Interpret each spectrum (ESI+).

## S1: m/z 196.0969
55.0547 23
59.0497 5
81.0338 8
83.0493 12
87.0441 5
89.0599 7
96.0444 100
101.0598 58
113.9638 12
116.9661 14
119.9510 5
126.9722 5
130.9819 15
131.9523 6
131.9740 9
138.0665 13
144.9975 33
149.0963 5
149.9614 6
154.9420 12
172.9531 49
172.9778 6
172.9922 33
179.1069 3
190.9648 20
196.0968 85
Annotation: Ion formula C10H14NO3+; adduct and structure open. Eluted at 0.4 min.

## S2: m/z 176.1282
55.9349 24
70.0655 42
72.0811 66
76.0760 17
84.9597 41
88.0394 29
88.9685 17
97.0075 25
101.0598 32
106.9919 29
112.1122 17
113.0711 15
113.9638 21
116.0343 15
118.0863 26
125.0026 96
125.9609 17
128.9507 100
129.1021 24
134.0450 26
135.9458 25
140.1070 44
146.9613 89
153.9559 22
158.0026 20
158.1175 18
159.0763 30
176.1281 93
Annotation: Likely formula C8H17NO3 ([M+H]+, ion C8H18NO3+). Some main peaks are unassigned, so the spectrum may be mixed. Eluted at 0.3 min.

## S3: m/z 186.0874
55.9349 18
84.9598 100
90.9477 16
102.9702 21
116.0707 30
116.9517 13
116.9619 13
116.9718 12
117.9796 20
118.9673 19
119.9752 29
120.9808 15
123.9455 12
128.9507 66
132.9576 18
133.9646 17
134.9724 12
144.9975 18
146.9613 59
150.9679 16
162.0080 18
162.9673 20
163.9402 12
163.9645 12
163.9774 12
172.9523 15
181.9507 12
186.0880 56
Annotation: Best ion formula, uncertain: C7H12N3O3+. A better scan would help confirm this. Some main peaks are unassigned, so the spectrum may be mixed. Eluted at 0.3 min.

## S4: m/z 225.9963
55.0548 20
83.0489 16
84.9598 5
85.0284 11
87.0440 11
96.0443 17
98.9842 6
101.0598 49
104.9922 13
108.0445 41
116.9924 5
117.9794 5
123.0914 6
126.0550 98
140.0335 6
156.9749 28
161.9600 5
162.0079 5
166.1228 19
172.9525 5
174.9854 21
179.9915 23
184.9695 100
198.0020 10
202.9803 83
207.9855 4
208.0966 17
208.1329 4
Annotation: Precursor loses CH2O2 to 179.9915. Eluted at 0.3 min.

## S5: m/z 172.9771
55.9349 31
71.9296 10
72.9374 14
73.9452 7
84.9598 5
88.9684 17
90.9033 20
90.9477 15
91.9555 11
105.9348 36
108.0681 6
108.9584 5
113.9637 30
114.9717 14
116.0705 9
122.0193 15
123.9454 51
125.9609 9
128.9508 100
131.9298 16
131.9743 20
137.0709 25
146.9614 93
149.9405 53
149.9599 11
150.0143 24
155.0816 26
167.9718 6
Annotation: Reads as inorganic or metal-containing ion. Eluted at 0.3 min.

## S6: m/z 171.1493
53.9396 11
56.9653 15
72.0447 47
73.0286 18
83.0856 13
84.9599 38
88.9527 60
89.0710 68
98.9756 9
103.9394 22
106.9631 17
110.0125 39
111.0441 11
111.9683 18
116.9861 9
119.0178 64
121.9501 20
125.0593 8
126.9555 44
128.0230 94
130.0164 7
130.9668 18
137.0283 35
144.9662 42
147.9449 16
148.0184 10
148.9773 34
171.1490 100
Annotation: Best ion formula, uncertain: C9H19N2O+. A better scan would help confirm this. Some main peaks are unassigned, so the spectrum may be mixed. Eluted at 0.3 min.

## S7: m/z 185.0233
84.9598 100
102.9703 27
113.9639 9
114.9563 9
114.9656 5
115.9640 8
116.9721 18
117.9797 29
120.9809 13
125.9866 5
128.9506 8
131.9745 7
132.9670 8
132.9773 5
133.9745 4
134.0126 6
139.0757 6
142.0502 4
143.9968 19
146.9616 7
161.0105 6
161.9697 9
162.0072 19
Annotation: Reads as inorganic or metal-containing ion. Eluted at 0.4 min.

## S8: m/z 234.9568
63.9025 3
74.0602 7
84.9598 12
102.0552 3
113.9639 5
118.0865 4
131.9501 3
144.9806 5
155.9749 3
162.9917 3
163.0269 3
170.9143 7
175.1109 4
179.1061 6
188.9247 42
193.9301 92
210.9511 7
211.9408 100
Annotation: Reads as inorganic or metal-containing ion. Eluted at 0.3 min.

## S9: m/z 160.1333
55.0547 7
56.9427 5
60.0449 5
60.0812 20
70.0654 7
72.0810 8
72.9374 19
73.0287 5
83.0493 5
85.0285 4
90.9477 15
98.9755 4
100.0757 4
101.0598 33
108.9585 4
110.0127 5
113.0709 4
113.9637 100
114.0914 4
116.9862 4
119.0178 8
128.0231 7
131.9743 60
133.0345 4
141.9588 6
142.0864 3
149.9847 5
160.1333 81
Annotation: Ion formula C8H18NO2+; adduct and structure open. Some main peaks are unassigned, so the spectrum may be mixed. Eluted at 0.3 min.

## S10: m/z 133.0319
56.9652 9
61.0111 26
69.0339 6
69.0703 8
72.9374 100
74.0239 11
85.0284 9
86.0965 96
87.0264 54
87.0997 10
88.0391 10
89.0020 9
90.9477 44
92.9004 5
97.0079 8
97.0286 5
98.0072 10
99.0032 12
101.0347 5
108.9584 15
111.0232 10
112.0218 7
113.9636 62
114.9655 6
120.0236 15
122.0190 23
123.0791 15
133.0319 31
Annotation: Precursor loses CH2O2 to 87.0264. By mass alone: 85.0284 C4H5O2+, 69.0703 C5H9+, 69.0339 C4H5O+. Eluted at 0.3 min.

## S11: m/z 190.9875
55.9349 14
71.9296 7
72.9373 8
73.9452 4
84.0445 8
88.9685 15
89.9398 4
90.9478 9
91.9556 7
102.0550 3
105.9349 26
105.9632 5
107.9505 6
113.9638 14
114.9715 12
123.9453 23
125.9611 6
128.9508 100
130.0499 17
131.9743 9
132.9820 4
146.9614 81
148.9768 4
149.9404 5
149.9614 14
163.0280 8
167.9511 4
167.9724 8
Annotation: Reads as inorganic or metal-containing ion. Eluted at 0.3 min.

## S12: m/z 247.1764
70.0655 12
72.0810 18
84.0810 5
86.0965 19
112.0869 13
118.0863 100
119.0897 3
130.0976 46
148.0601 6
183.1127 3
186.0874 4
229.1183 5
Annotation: Tentative formulas, best first: C10H23N4O3+ (74% of fragment height). By mass alone: 130.0976 C5H12N3O+, 118.0863 C5H12NO2+, 112.0869 C5H10N3+, 86.0965 C5H12N+, 84.0810 C5H10N+, 72.0810 C4H10N+, 70.0655 C4H8N+. Often a marker: 86.0965 (leucine or isoleucine immonium); isomers are possible. Eluted at 0.3 min.

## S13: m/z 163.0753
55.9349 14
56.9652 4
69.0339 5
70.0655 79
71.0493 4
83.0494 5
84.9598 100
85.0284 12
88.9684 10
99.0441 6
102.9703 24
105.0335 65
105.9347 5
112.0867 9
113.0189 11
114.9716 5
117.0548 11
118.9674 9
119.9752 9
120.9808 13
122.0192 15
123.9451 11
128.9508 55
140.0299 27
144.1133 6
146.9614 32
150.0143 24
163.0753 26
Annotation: Precursor loses C6H6 to 85.0284. By mass alone: 112.0867 C5H10N3+, 85.0284 C4H5O2+, 83.0494 C5H7O+, 70.0655 C4H8N+, 69.0339 C4H5O+. Often a marker: 70.0655 (proline immonium); isomers are possible. Eluted at 0.3 min.

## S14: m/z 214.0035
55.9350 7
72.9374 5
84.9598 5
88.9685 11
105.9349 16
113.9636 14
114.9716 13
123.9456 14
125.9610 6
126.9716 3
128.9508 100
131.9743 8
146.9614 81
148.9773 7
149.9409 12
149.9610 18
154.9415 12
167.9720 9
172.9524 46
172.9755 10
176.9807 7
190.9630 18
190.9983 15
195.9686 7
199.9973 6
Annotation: Reads as inorganic or metal-containing ion. Eluted at 0.3 min.

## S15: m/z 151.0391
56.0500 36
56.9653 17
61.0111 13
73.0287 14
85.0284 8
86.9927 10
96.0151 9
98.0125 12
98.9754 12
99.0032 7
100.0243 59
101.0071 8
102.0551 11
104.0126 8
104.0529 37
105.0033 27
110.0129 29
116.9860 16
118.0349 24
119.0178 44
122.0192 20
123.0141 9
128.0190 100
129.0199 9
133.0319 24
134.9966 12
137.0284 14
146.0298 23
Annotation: Best ion formula, uncertain: C8H7O3+. Possibly formed in the source. Some main peaks are unassigned, so the spectrum may be mixed. Eluted at 0.3 min.

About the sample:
Organism: Homo sapiens
Instrument: Q Exactive
Preparation in this study: Swabs extracted with 100% water, 50% or 90% ethanol, or 50% or 90% methanol; C18 reversed-phase UHPLC, Q Exactive, positive mode LC-MS/MS.
Dose: 10 mg feces
Dilution factor: DF100
Material: feces
Method: C18 RP-UHPLC Q Exactive positive
Data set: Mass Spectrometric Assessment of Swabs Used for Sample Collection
